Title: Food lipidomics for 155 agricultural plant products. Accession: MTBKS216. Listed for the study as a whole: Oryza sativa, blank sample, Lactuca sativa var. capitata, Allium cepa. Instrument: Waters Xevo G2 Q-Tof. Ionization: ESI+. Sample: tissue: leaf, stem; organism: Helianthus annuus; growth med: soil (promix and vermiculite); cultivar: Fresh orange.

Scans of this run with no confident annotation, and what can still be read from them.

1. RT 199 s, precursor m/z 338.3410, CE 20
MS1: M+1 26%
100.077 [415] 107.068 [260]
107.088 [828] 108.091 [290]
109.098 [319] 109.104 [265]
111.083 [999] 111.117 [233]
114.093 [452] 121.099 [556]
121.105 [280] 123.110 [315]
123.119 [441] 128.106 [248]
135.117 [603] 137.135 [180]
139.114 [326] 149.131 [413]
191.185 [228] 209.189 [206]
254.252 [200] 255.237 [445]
Best ion formula, uncertain: C22H44NO+. Much of the strong signal is not assigned to this ion.

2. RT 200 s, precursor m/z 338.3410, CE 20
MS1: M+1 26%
100.077 [999] 100.111 [310]
107.086 [639] [C8H11+] 109.099 [694]
111.081 [503] [C7H11O+] 111.108 [199]
111.117 [481] [C8H15+] 114.093 [486] [C6H12NO+]
121.101 [897] [C9H13+] 123.116 [297] [C9H15+]
128.108 [182] [C7H14NO+] 135.116 [550] [C10H15+]
135.123 [239] 137.133 [186] [C10H17+]
139.114 [208] 149.132 [312] [C11H17+]
149.139 [249] 156.139 [218] [C9H18NO+]
163.148 [195] [C12H19+] 195.157 [286]
303.307 [303] [C22H39+] 321.322 [382]
A weak lead: FA 22:1 amide, C22H43NO, [M+H]+.

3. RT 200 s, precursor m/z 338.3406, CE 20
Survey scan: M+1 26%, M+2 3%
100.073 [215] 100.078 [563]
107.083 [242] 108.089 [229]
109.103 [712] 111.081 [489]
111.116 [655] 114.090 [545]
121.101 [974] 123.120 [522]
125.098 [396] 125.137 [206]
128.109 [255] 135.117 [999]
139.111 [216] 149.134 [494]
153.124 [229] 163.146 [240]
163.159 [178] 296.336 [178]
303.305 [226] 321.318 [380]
A weak lead: FA 22:1 amide, C22H43NO, [M+H]+. Much of the strong signal is not assigned to this ion.

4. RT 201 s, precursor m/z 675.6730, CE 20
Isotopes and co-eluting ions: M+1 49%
107.080 [24] 109.104 [32]
111.079 [23] 111.119 [34]
121.103 [71] 123.115 [29]
125.096 [22] 135.115 [74] [C10H15+]
149.137 [60] 163.154 [32]
165.148 [22] 198.188 [24]
303.305 [122] [C22H39+] 304.307 [39]
321.310 [204] 322.328 [63]
338.341 [999] [C22H44NO+] 339.343 [226]
A weak lead: FA 22:1 amide, C22H43NO, [2M+H]+. Another ion of the same compound would help confirm this.

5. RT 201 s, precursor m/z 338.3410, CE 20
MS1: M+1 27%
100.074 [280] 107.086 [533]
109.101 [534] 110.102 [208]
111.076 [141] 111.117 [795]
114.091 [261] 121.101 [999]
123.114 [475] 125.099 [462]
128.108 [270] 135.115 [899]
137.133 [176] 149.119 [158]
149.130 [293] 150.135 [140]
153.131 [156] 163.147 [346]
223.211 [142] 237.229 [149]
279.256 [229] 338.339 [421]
Composition C22H44NO+; not identified further.

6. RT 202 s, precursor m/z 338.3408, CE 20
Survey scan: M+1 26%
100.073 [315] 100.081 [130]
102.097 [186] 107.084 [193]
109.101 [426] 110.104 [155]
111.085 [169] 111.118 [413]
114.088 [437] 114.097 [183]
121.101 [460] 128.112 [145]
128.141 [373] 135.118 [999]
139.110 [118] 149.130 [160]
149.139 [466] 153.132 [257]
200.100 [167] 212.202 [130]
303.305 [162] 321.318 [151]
Composition C22H44NO+; not identified further. Much of the strong signal is not assigned to this ion.

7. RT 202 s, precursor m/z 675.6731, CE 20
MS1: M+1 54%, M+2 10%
100.082 [29] 111.118 [22]
114.095 [37] 149.091 [21]
226.213 [31] 240.230 [37]
247.247 [25] 303.288 [42]
303.305 [44] [C22H39+] 303.918 [43]
321.316 [238] [C22H41O+] 338.344 [999] [C22H44NO+]
339.331 [67] 339.357 [69]
340.350 [51] 537.780 [28]
551.368 [55]
Likely the lipid FA 22:1 amide (C22H43NO, [2M+H]+). Another ion of the same compound would help confirm this.

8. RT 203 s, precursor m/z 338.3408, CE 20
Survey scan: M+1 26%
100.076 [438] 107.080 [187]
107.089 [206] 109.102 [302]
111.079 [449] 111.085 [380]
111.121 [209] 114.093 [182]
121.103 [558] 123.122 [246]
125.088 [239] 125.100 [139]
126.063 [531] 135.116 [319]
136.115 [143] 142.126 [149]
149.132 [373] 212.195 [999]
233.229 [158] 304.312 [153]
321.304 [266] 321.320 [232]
Best ion formula, uncertain: C22H44NO+. Much of the strong signal is not assigned to this ion.

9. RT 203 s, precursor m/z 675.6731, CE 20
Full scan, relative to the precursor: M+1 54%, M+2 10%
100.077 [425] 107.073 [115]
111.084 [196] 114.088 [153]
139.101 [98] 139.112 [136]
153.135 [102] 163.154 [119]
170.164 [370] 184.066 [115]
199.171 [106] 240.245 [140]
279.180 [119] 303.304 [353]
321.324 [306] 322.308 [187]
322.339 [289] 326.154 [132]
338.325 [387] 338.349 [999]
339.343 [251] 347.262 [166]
Best ion formula, uncertain: C44H87N2O2+. Another ion of the same compound would help confirm this. Much of the strong signal is not assigned to this ion.

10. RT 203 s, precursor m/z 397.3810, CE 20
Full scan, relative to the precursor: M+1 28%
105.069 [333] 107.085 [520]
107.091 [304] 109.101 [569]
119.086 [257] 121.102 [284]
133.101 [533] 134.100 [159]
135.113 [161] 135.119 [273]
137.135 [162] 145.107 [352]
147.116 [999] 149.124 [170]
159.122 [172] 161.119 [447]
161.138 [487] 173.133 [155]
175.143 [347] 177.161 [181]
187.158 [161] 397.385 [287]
Composition C29H49+; not identified further. May be an in-source fragment. Much of the strong signal is not assigned to this ion.

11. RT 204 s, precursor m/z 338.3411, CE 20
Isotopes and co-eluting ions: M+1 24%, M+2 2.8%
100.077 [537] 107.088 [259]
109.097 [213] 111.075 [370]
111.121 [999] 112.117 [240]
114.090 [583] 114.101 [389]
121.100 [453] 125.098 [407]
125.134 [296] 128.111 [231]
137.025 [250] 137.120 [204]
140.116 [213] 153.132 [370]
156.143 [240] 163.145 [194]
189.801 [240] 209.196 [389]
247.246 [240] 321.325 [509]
Composition C22H44NO+; not identified further. This scan alone may not settle the call. Much of the strong signal is not assigned to this ion.

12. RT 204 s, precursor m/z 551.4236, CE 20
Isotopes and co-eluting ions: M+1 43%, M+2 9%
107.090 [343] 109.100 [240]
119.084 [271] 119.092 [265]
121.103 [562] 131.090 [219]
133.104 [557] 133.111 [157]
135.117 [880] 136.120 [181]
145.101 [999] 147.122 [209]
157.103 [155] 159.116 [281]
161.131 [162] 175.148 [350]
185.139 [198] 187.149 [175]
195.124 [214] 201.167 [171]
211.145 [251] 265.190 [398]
Composition C40H55O+; not identified further. This scan alone may not settle the call. Much of the strong signal is not assigned to this ion.

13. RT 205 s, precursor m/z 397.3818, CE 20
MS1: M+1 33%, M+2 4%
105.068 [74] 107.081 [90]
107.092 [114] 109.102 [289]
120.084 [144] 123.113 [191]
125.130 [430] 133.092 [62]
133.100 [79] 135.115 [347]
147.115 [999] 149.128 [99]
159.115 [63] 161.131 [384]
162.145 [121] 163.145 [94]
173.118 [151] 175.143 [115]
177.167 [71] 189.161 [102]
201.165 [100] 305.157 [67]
Best ion formula, uncertain: C29H49+. Much of the strong signal is not assigned to this ion.

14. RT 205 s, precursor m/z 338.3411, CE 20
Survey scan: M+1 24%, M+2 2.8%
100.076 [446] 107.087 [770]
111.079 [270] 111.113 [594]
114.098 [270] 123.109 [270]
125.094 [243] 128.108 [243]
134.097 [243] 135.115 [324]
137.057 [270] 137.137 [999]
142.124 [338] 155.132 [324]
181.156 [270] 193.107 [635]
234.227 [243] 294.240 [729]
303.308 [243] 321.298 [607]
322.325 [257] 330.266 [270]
Composition C22H44NO+; not identified further. This scan alone may not settle the call. Much of the strong signal is not assigned to this ion.

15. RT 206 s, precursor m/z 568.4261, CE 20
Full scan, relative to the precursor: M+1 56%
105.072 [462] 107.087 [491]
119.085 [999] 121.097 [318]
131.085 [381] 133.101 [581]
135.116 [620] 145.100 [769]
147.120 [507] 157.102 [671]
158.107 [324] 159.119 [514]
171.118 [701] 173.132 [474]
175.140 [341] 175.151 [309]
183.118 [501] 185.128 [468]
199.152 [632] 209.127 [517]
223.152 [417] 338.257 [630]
Best ion formula, uncertain: C40H55O2+. The selected precursor is its M+1 isotope peak.

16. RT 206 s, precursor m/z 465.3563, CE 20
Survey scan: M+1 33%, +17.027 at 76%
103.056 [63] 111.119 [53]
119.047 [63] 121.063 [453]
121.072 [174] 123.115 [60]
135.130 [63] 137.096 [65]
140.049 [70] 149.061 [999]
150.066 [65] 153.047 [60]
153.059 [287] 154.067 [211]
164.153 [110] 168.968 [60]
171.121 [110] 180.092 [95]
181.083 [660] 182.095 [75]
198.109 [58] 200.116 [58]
Best ion formula, uncertain: C28H49O5+. Much of the strong signal is not assigned to this ion.

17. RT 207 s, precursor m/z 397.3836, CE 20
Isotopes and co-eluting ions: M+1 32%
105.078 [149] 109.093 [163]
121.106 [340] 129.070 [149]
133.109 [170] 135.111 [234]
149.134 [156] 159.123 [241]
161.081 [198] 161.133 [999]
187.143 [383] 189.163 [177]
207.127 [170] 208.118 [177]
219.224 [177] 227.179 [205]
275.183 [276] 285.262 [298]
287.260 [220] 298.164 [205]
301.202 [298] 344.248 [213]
Composition C29H49+; not identified further. May be an in-source fragment. Much of the strong signal is not assigned to this ion.

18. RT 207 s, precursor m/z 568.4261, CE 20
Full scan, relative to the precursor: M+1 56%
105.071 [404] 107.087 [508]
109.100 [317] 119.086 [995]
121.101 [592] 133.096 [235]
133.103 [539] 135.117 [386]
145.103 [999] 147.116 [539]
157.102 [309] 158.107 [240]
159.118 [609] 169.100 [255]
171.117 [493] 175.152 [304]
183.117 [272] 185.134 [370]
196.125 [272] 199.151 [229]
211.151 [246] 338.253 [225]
Best ion formula, uncertain: C40H55O2+. The selected precursor is its M+1 isotope peak.

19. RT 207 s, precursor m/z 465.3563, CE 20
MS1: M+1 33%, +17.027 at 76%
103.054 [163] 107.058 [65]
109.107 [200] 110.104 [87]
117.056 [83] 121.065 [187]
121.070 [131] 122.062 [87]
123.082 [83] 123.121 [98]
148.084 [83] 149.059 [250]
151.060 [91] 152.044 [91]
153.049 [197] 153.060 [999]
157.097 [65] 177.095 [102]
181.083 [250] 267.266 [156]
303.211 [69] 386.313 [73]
Best ion formula, uncertain: C28H49O5+. Much of the strong signal is not assigned to this ion.

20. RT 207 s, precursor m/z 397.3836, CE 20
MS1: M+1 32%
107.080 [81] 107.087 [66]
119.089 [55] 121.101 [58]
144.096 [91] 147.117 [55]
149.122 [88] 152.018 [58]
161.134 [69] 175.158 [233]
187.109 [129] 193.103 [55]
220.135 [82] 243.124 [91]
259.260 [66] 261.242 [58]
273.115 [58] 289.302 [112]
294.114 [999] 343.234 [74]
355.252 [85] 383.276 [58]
Composition C29H49+; not identified further. May be an in-source fragment. Much of the strong signal is not assigned to this ion.

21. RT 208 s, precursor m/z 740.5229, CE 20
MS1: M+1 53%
109.105 [60] 263.230 [39]
306.241 [37] 306.280 [999] [C20H36NO+]
307.278 [227] 337.241 [94]
337.274 [680] [C21H37O3+] 338.270 [81] [C20H36NO3+]
338.287 [61] [C24H36N+] 339.279 [24]
404.268 [36]
[M+H]+ of C41H74NO8P; probably LNAPE 18:2/N-18:2, CCCCCC=CCC=CCCCCCCCC(=O)NCCOP(=O)(O)OCC(O)COC(=O)CCCCCCCC=CCC=CCCCCC or a near isomer.
Structure candidates for C41H74NO8P [M+H]+, most likely first: LNAPE 18:2/N-18:2, CCCCCC=CCC=CCCCCCCCC(=O)NCCOP(=O)(O)OCC(O)COC(=O)CCCCCCCC=CCC=CCCCCC, p=0.72; something else, p=0.28

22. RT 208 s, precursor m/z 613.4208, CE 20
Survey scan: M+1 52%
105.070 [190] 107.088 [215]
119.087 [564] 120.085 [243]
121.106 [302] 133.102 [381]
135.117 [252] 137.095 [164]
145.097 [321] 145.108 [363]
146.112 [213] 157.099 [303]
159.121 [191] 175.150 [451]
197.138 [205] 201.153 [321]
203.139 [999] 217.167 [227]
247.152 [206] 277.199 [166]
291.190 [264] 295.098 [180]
Best ion formula, uncertain: C41H57O4+. This scan alone may not settle the call. Much of the strong signal is not assigned to this ion.
